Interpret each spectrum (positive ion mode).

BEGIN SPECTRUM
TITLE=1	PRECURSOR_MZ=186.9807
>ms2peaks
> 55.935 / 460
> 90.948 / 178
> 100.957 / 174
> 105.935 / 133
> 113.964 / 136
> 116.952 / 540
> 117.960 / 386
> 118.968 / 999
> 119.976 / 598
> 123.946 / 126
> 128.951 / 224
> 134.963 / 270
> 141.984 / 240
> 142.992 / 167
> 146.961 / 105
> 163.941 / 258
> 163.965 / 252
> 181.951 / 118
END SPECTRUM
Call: Reads as inorganic or metal-containing ion. tR 359 s.

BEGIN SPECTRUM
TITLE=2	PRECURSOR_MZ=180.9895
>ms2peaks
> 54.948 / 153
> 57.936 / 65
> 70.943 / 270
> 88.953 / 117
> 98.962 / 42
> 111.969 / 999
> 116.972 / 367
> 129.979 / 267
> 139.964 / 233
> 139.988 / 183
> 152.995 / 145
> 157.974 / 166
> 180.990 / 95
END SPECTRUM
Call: Reads as inorganic or metal-containing ion. tR 358 s.

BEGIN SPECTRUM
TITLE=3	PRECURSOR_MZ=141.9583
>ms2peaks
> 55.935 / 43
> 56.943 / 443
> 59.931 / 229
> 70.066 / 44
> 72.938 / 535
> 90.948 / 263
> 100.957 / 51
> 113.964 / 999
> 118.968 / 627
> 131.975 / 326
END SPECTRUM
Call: Reads as inorganic or metal-containing ion. tR 358 s.

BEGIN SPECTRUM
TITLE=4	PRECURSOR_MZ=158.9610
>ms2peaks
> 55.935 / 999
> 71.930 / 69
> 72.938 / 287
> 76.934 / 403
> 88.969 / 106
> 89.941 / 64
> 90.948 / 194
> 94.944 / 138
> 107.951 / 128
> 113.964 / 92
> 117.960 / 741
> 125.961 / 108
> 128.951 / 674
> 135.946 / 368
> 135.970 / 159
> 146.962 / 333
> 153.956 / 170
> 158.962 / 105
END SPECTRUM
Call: Reads as inorganic or metal-containing ion. tR 358 s.

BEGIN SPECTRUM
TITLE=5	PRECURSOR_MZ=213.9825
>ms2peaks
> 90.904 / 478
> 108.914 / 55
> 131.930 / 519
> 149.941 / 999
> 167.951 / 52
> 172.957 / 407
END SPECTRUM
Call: Reads as inorganic or metal-containing ion. tR 358 s.

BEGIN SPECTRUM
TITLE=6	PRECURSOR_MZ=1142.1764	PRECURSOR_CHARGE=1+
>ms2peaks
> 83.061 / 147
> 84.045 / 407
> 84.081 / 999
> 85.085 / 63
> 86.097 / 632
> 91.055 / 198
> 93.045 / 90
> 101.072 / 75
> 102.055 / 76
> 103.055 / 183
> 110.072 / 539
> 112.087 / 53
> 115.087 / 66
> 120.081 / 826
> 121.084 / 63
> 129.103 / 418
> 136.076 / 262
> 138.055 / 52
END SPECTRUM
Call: Small ions: 136.076 C8H10NO+, 120.081 C8H10N+, 115.087 C5H11N2O+, 112.087 C5H10N3+, 110.072 C5H8N3+, 103.055 C8H7+, 102.055 C4H8NO2+, 101.072 C4H9N2O+, 93.045 C5H5N2+, 91.055 C7H7+, 86.097 C5H12N+, 84.081 C5H10N+, 84.045 C4H6NO+, 83.061 C4H7N2+. Commonly read as 136.076 (tyrosine immonium), 120.081 (phenylalanine immonium), 110.072 (histidine immonium), though other structures fit. No confident formula. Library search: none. tR 358 s.

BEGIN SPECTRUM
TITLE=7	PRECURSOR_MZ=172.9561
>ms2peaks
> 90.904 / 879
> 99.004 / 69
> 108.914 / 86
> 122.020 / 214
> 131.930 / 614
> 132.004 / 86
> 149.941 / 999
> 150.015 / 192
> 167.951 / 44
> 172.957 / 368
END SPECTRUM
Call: Reads as inorganic or metal-containing ion. tR 357 s.

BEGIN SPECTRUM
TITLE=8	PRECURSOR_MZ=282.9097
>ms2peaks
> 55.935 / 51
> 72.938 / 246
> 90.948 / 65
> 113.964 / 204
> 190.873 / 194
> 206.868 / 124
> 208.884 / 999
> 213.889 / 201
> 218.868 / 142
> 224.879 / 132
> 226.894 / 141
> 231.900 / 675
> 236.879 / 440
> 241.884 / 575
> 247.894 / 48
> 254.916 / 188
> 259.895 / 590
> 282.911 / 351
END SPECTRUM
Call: Reads as inorganic or metal-containing ion. tR 357 s.

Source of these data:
Organism or sample type: Mus musculus
Acquired on: Q Exactive Plus
Preparation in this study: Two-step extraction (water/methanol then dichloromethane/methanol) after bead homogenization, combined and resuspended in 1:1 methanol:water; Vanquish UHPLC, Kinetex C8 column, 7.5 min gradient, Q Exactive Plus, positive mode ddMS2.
Material: lung tissue
Extract: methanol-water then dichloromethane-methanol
Health: influenza
Method: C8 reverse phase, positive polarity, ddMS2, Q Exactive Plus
Treatment: influenza A virus infection
Latitude and longitude as deposited: 35.19 N, 97.44 W
Project: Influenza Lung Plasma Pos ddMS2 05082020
